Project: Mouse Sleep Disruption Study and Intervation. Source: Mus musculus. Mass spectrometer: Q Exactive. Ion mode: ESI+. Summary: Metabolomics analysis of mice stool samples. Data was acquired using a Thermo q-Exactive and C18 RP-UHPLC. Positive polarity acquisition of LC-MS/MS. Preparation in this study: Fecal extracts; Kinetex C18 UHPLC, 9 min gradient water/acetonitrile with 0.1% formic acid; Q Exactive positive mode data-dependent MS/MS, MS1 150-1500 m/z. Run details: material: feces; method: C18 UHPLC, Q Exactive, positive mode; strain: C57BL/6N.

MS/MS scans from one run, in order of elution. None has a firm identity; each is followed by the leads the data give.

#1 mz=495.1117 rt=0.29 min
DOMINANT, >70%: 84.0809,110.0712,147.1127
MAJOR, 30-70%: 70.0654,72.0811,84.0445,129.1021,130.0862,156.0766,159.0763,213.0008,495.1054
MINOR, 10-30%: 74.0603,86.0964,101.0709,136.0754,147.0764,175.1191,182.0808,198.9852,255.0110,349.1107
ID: Low-mass fragments fit 159.0763 C6H11N2O3+, 101.0709 C4H9N2O+, 86.0964 C5H12N+, 84.0809 C5H10N+, 84.0445 C4H6NO+, 74.0603 C3H8NO+, 72.0811 C4H10N+, 70.0654 C4H8N+. Often a marker: 86.0964 (leucine or isoleucine immonium), 84.0809 (lysine or pipecolate immonium), 84.0445 (glutamate or glutamine fragment); isomers are possible.

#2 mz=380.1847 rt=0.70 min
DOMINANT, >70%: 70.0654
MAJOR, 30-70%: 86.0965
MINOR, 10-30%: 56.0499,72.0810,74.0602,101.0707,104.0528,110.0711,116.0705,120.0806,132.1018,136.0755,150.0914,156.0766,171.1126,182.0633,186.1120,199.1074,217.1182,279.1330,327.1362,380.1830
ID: Tentative formulas, best first: C15H30N3O6S+ (score 0.58, explains 100%). Top candidate: [M+H]+ of C15H29N3O6S. Under C15H30N3O6S+: fragments: 327.1362 C15H23N2O4S+, 279.1330 C14H19N2O4+, 217.1182 C9H17N2O4+, 199.1074 C9H15N2O3+, 186.1120 C9H16NO3+, 182.0633 C9H12NOS+, 171.1126 C8H15N2O2+, 156.0766 C6H10N3O2+, 150.0914 C9H12NO+, 136.0755 C8H10NO+, 132.1018 C6H14NO2+, 116.0705 C5H10NO2+, 110.0711 C5H8N3+, 104.0528 C4H10NS+, 101.0707 C4H9N2O+, 86.0965 C5H12N+, 74.0602 C3H8NO+, 72.0810 C4H10N+, 70.0654 C4H8N+, 56.0499 C3H6N+.

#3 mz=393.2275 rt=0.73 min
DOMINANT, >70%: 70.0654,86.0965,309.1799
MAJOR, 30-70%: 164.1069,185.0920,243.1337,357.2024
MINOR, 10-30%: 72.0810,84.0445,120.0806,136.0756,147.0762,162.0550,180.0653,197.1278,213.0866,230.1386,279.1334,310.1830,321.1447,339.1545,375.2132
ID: Low-mass fragments fit 147.0762 C5H11N2O3+, 86.0965 C5H12N+, 84.0445 C4H6NO+, 72.0810 C4H10N+, 70.0654 C4H8N+. Often a marker: 86.0965 (leucine or isoleucine immonium), 84.0445 (glutamate or glutamine fragment), 70.0654 (proline immonium); isomers are possible.
